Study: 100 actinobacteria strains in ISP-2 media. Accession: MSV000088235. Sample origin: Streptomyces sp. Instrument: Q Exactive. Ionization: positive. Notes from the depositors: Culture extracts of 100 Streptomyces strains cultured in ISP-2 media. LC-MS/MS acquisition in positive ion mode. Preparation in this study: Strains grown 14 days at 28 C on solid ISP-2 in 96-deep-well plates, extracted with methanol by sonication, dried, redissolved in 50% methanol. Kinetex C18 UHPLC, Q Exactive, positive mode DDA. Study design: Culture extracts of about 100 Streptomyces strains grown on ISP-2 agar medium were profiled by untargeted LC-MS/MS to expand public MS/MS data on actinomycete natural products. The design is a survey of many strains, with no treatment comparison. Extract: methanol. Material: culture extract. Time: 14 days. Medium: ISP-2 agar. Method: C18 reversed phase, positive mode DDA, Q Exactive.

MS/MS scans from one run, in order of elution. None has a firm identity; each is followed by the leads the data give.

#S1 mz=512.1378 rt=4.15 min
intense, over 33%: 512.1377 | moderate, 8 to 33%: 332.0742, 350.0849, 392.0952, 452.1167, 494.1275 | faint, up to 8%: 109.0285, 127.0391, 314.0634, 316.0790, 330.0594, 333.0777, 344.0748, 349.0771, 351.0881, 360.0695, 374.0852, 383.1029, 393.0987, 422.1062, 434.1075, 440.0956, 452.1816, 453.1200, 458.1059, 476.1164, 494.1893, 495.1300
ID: C20H27NNaO13+; most likely C20H27NO13 as [M+Na]+. No structure assigned.
Assigned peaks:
  109.0285: C6H5O2+
  127.0391: C6H7O3+
  314.0634: C14H13NNaO6+
  316.0790: C14H15NNaO6+
  330.0594: C14H13NNaO7+
  332.0742: C14H15NNaO7+
  344.0748: C15H15NNaO7+
  349.0771: C13H17O11+
  350.0849: C14H17NNaO8+
  360.0695: C15H15NNaO8+
  374.0852: C16H17NNaO8+
  392.0952: C16H19NNaO9+
  422.1062: C17H21NNaO10+
  434.1075: C20H20NO10+
  452.1167: C18H23NNaO11+
  494.1275: C20H25NNaO12+
  512.1377: C20H27NNaO13+ (precursor)

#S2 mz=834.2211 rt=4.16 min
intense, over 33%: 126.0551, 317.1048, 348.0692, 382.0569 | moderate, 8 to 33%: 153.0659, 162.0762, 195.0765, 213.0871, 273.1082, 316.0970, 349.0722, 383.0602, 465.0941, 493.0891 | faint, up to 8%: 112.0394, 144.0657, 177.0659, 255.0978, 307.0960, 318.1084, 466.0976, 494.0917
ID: Small ions: 162.0762 C6H12NO4+, 153.0659 C7H9N2O2+, 144.0657 C6H10NO3+, 126.0551 C6H8NO2+.

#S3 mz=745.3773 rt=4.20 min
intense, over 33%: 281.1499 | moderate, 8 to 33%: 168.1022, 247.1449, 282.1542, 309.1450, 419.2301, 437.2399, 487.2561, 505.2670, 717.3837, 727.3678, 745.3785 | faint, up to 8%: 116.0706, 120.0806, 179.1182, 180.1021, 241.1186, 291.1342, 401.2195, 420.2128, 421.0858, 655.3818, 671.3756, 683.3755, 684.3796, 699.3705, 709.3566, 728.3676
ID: Ranked ion formulas (unconfirmed): C42H51F2N4O6+ (score 0.41, explains 96%); C44H55ClFN2O5+ (score 0.41, explains 96%). Neutral losses: H2O to 727.3678, CO to 717.3837. Small ions: 168.1022 C9H14NO2+.

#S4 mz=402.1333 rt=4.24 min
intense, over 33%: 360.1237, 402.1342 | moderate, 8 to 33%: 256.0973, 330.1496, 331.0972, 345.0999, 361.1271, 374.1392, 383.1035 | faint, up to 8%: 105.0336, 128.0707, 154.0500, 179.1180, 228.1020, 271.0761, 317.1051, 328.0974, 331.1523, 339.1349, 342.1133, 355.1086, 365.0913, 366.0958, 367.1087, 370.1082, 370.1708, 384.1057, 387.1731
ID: C24H20NO5+; most likely C24H19NO5 as [M+H]+. No structure assigned.
Assigned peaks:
  105.0336: C7H5O+
  128.0707: C6H10NO2+
  154.0500: C7H8NO3+
  228.1020: C14H14NO2+
  256.0973: C15H14NO3+
  271.0761: C19H11O2+
  328.0974: C21H14NO3+
  330.1496: C22H20NO2+
  331.0972: C21H15O4+
  342.1133: C22H16NO3+
  345.0999: C21H15NO4+•
  360.1237: C22H18NO4+
  370.1082: C23H16NO4+
  374.1392: C23H20NO4+
  402.1342: C24H20NO5+ (precursor)

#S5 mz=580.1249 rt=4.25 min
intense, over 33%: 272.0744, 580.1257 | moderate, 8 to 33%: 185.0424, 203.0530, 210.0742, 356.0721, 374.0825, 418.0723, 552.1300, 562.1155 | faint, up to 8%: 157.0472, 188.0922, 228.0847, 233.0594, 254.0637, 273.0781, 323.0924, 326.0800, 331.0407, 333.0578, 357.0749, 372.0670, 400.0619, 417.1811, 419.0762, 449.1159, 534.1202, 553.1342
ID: Neutral losses: H2O to 562.1155, CO to 552.1300, CH2O2 to 534.1202, C6H10O5 to 418.0723.

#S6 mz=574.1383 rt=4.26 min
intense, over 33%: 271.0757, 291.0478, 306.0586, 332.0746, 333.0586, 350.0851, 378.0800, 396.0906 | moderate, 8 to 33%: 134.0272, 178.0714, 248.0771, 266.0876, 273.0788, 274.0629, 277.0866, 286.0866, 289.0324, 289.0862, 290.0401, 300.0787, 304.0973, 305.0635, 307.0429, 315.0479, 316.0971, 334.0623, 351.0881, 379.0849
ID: Ranked ion formulas (unconfirmed): C27H28NO11S+ (score 0.29, explains 96%).

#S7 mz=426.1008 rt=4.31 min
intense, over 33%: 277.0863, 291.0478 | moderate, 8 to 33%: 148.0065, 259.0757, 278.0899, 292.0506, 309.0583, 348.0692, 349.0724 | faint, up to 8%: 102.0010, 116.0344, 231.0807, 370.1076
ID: Best ion formula, uncertain: C22H20NO6S+.
Assigned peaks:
  116.0344: C4H6NO3+
  148.0065: C4H6NO3S+
  259.0757: C18H11O2+
  277.0863: C18H13O3+
  291.0478: C18H11O2S+
  309.0583: C18H13O3S+
  348.0692: C20H14NO3S+
Ranked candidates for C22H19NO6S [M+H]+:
  0.07 NC(CSC1c2cc(O)c(O)c3ccc(-c4ccccc4)c(c23)C(=O)C1O)C(=O)O (in silico)
  0.04 NC(CSC1c2cc(O)c(O)c3c(-c4ccccc4)ccc(c23)C(=O)C1O)C(=O)O (in silico)
  0.89 none of these

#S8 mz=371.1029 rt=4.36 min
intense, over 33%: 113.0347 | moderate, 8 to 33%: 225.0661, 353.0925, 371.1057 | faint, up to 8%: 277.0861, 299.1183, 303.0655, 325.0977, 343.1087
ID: Best ion formula, uncertain: C22H15N2O4+.
Assigned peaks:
  113.0347: C4H5N2O2+
  225.0661: C13H9N2O2+
  299.1183: C20H15N2O+
  303.0655: C19H11O4+
  325.0977: C21H13N2O2+
  343.1087: C21H15N2O3+
  353.0925: C22H13N2O3+
  371.1057: C22H15N2O4+ (precursor)

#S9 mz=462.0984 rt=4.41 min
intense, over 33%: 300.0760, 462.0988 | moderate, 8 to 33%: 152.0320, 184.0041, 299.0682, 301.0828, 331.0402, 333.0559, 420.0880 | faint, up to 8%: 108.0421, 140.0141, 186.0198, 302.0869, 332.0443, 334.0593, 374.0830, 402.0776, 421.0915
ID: Neutral losses: C2H2O to 420.0880, C5H7NO3 to 333.0559.

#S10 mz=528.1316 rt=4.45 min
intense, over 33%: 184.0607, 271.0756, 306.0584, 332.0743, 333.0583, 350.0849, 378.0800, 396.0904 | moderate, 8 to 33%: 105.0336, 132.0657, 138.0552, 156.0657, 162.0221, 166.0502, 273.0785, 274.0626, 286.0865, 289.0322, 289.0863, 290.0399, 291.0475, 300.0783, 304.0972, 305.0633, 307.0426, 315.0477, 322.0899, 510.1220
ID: Ranked ion formulas (unconfirmed): C26H26NO9S+ (score 0.23, explains 100%). Neutral losses: H2O to 510.1220, C5H8O4 to 396.0904. Small ions: 156.0657 C7H10NO3+, 138.0552 C7H8NO2+, 132.0657 C5H10NO3+.

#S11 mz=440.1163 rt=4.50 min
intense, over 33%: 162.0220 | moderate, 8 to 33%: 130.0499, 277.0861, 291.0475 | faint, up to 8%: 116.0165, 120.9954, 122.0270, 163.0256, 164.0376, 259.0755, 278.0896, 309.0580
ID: Best ion formula, uncertain: C23H22NO6S+.
Assigned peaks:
  120.9954: C3H5O3S+
  122.0270: C3H8NO2S+
  130.0499: C5H8NO3+
  162.0220: C5H8NO3S+
  277.0861: C18H13O3+
  291.0475: C18H11O2S+

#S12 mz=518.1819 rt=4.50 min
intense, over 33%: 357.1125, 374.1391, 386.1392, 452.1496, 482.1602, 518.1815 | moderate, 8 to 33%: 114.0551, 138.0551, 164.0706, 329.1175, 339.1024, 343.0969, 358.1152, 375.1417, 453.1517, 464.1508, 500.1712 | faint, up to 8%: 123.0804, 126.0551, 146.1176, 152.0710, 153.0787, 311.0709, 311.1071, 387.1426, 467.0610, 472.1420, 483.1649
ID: Ranked ion formulas (unconfirmed): C29H28NO8+ (score 0.83, explains 86%). Top candidate: [M+H]+ of C29H27NO8. Under C29H28NO8+: fragments: 500.1712 C29H26NO7+, 482.1602 C29H24NO6+, 464.1508 C29H22NO5+, 452.1496 C28H22NO5+, 386.1392 C24H20NO4+, 374.1391 C23H20NO4+, 357.1125 C23H17O4+, 343.0969 C22H15O4+, 339.1024 C23H15O3+, 329.1175 C22H17O3+, 311.1071 C22H15O2+, 311.0709 C21H11O3+, 164.0706 C9H10NO2+, 152.0710 C8H10NO2+, 146.1176 C7H16NO2+, 138.0551 C7H8NO2+, 126.0551 C6H8NO2+, 123.0804 C8H11O+, 114.0551 C5H8NO2+. Neutral losses: H2O to 500.1712, 2 H2O to 482.1602, 3 H2O to 464.1508, C5H8O4 to 386.1392.

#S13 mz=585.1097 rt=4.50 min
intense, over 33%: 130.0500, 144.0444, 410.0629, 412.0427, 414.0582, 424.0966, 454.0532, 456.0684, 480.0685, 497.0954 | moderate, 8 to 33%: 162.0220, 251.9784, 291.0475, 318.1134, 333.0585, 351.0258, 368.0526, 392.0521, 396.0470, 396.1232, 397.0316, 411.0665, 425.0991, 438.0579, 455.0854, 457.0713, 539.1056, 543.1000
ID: Ranked ion formulas (unconfirmed): C32H22N2NaO6S+ (score 0.15, explains 100%). Neutral losses: C2H2O to 543.1000, CH2O2 to 539.1056, C5H7NO3 to 456.0684. Small ions: 130.0500 C5H8NO3+.

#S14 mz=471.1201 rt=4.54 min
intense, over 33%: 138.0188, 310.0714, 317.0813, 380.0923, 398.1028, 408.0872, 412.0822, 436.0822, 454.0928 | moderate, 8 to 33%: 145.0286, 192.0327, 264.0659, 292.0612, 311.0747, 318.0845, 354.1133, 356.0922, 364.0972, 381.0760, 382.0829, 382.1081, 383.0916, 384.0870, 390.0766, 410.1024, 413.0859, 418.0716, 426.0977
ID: Ranked ion formulas (unconfirmed): C21H24N2NaO7S+ (score 0.54, explains 100%); C26H19N2O7+ (score 0.23, explains 93%). Top candidate: [M+Na]+ of C21H24N2O7S. Under C21H24N2NaO7S+: fragments: 454.0928 C21H21NNaO7S+, 426.0977 C20H21NNaO6S+, 412.0822 C19H19NNaO6S+, 408.0872 C20H19NNaO5S+, 398.1028 C19H21NNaO5S+, 384.0870 C18H19NNaO5S+, 382.1081 C19H21NNaO4S+, 380.0923 C19H19NNaO4S+, 364.0972 C19H19NNaO3S+, 356.0922 C17H19NNaO4S+, 354.1133 C18H21NNaO3S+, 292.0612 C12H15NNaO4S+, 192.0327 C6H10NO4S+, 138.0188 C6H4NO3+. Neutral losses: NH3 to 454.0928, H2O + NH3 to 436.0822, CH3NO to 426.0977.

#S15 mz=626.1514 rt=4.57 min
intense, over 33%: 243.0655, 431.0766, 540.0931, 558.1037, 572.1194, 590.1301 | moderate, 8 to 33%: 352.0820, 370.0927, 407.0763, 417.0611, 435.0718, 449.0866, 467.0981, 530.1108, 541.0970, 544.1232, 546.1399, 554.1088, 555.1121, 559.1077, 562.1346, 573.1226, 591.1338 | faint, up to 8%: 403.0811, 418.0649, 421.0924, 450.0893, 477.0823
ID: Neutral losses: 2 H2O to 590.1301, 3 H2O to 572.1194, CH2O2 + H2O to 562.1346.

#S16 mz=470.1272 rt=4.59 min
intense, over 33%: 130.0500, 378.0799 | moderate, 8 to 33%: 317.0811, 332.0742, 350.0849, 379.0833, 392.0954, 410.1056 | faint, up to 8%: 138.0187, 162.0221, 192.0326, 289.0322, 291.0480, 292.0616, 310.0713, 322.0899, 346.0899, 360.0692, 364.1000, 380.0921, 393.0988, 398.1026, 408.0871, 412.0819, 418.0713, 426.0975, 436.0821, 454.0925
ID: Ranked ion formulas (unconfirmed): C24H24NO7S+ (score 0.27, explains 80%). Small ions: 130.0500 C5H8NO3+.

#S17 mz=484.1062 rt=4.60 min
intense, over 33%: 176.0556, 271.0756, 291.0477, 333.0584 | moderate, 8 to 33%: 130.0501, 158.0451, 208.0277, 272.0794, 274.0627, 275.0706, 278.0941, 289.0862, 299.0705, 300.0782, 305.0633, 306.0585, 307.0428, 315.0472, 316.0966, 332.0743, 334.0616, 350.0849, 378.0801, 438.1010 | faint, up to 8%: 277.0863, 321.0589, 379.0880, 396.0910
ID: Ranked ion formulas (unconfirmed): C24H22NO8S+ (score 0.87, explains 97%). Under C24H22NO8S+: assigned ions: 438.1010 C23H20NO6S+, 396.0910 C21H18NO5S+, 378.0801 C21H16NO4S+, 350.0849 C20H16NO3S+, 333.0584 C20H13O3S+, 332.0743 C20H14NO2S+, 321.0589 C19H13O3S+, 316.0966 C20H14NO3+, 315.0472 C20H11O2S+, 307.0428 C18H11O3S+, 306.0585 C18H12NO2S+, 305.0633 C19H13O2S+, 299.0705 C20H11O3+, 291.0477 C18H11O2S+, 289.0862 C19H13O3+, 277.0863 C18H13O3+, 275.0706 C18H11O3+, 271.0756 C19H11O2+, 208.0277 C6H10NO5S+, 176.0556 C6H10NO5+, 158.0451 C6H8NO4+, 130.0501 C5H8NO3+.

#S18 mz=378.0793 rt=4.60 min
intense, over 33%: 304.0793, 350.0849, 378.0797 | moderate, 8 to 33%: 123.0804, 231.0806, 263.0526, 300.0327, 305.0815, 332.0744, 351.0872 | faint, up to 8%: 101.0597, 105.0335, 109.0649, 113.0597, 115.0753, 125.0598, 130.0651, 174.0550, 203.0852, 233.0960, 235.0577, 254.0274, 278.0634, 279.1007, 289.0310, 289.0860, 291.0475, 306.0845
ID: Best ion formula, uncertain: C21H16NO4S+.
Assigned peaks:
  105.0335: C7H5O+
  109.0649: C7H9O+
  125.0598: C7H9O2+
  130.0651: C9H8N+
  174.0550: C10H8NO2+
  203.0852: C16H11+
  231.0806: C17H11O+
  233.0960: C17H13O+
  235.0577: C16H11S+
  254.0274: C14H8NO2S+
  263.0526: C17H11OS+
  278.0634: C17H12NOS+
  289.0860: C19H13O3+
  291.0475: C18H11O2S+
  300.0327: C15H10NO4S+
  304.0793: C19H14NOS+
  305.0815: C19H13O4+
  332.0744: C20H14NO2S+
  350.0849: C20H16NO3S+
  378.0797: C21H16NO4S+ (precursor)

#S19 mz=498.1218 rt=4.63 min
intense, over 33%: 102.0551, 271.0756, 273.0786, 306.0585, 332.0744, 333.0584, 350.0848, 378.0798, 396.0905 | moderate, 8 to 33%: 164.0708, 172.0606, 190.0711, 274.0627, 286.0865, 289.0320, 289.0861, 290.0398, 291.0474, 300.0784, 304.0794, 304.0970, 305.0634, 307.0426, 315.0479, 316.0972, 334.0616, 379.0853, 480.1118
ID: Ranked ion formulas (unconfirmed): C25H24NO8S+ (score 0.88, explains 100%). Top candidate: [M+H]+ of C25H23NO8S. Under C25H24NO8S+: assigned ions: 480.1118 C25H22NO7S+, 396.0905 C21H18NO5S+, 378.0798 C21H16NO4S+, 350.0848 C20H16NO3S+, 333.0584 C20H13O3S+, 332.0744 C20H14NO2S+, 316.0972 C20H14NO3+, 315.0479 C20H11O2S+, 307.0426 C18H11O3S+, 306.0585 C18H12NO2S+, 305.0634 C19H13O2S+, 304.0970 C19H14NO3+, 304.0794 C19H14NOS+, 291.0474 C18H11O2S+, 289.0861 C19H13O3+, 286.0865 C19H12NO2+, 271.0756 C19H11O2+, 190.0711 C7H12NO5+, 172.0606 C7H10NO4+, 164.0708 C9H10NO2+, 102.0551 C4H8NO2+. Neutral losses: H2O to 480.1118.
